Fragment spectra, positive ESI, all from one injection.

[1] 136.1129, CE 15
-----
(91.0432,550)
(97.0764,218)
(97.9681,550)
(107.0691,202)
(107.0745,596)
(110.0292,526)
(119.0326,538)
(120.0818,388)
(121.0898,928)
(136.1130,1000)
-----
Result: Formula: undetermined. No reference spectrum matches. Elutes at 56 s.

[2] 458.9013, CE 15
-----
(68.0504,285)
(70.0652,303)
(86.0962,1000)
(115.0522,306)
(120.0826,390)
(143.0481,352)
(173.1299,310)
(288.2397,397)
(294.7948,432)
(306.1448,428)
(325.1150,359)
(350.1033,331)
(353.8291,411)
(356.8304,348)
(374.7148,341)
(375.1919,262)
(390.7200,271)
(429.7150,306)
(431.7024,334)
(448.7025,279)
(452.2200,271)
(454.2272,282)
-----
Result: Formula: undetermined. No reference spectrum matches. The spectrum may be mixed. Elutes at 54 s.

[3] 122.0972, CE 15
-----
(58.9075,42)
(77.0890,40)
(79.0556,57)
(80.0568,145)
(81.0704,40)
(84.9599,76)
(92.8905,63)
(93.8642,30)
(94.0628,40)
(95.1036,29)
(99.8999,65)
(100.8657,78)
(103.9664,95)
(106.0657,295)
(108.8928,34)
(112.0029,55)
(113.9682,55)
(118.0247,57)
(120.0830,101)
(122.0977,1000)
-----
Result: Formula: undetermined. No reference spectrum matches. Elutes at 48 s.

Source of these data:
Instrument: Waters SYNAPT G2-S
